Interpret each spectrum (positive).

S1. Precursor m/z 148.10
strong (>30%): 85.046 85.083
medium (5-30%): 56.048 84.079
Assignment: Reads as inorganic or metal-containing ion. A better scan would help confirm this. (p = 0.78). Observed at 1.0 min.

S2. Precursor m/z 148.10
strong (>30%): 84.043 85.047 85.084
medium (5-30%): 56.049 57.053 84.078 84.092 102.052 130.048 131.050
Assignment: Reads as inorganic or metal-containing ion. A better scan would help confirm this. (p = 0.76). Observed at 1.1 min.

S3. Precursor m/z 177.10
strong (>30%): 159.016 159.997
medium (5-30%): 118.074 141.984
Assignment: Reads as inorganic or metal-containing ion. A better scan would help confirm this. (p = 0.78). Observed at 1.0 min.

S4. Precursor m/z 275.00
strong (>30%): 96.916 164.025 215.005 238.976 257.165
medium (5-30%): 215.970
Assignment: Reads as inorganic or metal-containing ion. A better scan would help confirm this. (p = 0.78). Observed at 1.1 min.

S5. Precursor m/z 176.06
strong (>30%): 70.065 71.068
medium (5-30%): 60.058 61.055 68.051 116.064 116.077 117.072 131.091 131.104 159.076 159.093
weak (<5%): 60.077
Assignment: Reads as inorganic or metal-containing ion. A better scan would help confirm this. (p = 0.78). Observed at 1.0 min.

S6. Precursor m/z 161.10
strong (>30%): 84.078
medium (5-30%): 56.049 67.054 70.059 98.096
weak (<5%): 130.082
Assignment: Reads as inorganic or metal-containing ion. A better scan would help confirm this. (p = 0.78). Observed at 1.0 min.

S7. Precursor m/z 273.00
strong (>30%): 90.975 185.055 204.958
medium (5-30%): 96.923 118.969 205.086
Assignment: Reads as inorganic or metal-containing ion. (p = 0.80). Observed at 1.0 min.

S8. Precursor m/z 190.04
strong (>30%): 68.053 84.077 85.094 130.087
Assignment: Reads as inorganic or metal-containing ion. A better scan would help confirm this. (p = 0.78). Observed at 1.0 min.

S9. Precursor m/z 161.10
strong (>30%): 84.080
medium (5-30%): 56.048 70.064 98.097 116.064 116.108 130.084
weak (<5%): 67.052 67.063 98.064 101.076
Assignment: Reads as inorganic or metal-containing ion. A better scan would help confirm this. (p = 0.78). Observed at 1.1 min.

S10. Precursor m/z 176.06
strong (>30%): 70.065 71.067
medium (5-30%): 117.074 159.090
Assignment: Reads as inorganic or metal-containing ion. A better scan would help confirm this. (p = 0.78). Observed at 1.0 min.

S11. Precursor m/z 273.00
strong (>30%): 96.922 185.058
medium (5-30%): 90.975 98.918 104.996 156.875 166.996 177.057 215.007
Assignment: Reads as inorganic or metal-containing ion. (p = 0.80). Observed at 1.0 min.

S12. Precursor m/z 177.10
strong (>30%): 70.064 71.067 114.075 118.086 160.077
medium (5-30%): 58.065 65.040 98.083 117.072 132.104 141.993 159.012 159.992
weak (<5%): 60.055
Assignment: Reads as inorganic or metal-containing ion. A better scan would help confirm this. (p = 0.78). Observed at 1.1 min.

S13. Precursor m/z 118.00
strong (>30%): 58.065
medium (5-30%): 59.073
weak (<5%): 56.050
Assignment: Reads as inorganic or metal-containing ion. A better scan would help confirm this. (p = 0.78). Observed at 1.1 min.

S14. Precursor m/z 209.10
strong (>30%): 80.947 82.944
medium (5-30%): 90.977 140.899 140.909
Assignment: Reads as inorganic or metal-containing ion. (p = 0.80). Observed at 1.0 min.

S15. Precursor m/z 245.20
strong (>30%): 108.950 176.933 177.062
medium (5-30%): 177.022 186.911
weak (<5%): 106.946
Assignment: Reads as inorganic or metal-containing ion. A better scan would help confirm this. (p = 0.78). Observed at 1.0 min.

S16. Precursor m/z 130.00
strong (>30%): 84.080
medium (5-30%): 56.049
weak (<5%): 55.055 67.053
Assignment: Reads as inorganic or metal-containing ion. A better scan would help confirm this. (p = 0.78). Observed at 1.0 min.

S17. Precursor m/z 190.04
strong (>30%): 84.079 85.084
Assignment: Reads as inorganic or metal-containing ion. A better scan would help confirm this. (p = 0.78). Observed at 1.0 min.

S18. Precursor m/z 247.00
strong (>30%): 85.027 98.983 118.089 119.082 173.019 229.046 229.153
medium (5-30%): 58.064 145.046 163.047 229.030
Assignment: Reads as inorganic or metal-containing ion. A better scan would help confirm this. (p = 0.78). Observed at 1.1 min.

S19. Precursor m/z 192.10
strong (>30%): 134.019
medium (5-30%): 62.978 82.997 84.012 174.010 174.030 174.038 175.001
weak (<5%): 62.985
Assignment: Reads as inorganic or metal-containing ion. A better scan would help confirm this. (p = 0.78). Observed at 1.1 min.

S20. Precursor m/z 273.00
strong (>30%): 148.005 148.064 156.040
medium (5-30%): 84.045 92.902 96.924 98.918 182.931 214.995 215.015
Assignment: Reads as inorganic or metal-containing ion. A better scan would help confirm this. (p = 0.78). Observed at 1.1 min.

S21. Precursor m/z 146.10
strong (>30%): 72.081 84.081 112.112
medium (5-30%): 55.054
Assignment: Reads as inorganic or metal-containing ion. A better scan would help confirm this. (p = 0.78). Observed at 1.0 min.

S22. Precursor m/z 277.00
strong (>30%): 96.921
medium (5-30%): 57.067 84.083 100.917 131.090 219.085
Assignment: Reads as inorganic or metal-containing ion. A better scan would help confirm this. (p = 0.78). Observed at 1.1 min.

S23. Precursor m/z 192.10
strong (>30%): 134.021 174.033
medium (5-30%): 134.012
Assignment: Reads as inorganic or metal-containing ion. A better scan would help confirm this. (p = 0.78). Observed at 1.0 min.

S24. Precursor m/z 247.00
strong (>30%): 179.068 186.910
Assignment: Reads as inorganic or metal-containing ion. A better scan would help confirm this. (p = 0.78). Observed at 1.0 min.

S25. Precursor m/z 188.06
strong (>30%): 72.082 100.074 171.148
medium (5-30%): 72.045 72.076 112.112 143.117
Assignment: Reads as inorganic or metal-containing ion. A better scan would help confirm this. (p = 0.78). Observed at 1.0 min.

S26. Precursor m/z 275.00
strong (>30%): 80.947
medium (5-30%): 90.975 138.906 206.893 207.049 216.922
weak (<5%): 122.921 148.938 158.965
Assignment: Reads as inorganic or metal-containing ion. (p = 0.80). Observed at 1.0 min.

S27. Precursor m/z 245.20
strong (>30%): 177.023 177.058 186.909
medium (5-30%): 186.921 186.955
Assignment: Reads as inorganic or metal-containing ion. A better scan would help confirm this. (p = 0.78). Observed at 1.0 min.

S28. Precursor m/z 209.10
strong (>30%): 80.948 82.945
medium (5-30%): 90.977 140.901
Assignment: Reads as inorganic or metal-containing ion. (p = 0.80). Observed at 1.0 min.

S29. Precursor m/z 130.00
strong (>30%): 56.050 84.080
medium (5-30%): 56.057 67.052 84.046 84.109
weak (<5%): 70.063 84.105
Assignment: Reads as inorganic or metal-containing ion. A better scan would help confirm this. (p = 0.78). Observed at 1.0 min.

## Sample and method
Source: Mus musculus
Instrument: ABI Sciex 5600 TripleTOF
Genotype: wild type
Material: serum
Treatment: none (chow diet)
Sample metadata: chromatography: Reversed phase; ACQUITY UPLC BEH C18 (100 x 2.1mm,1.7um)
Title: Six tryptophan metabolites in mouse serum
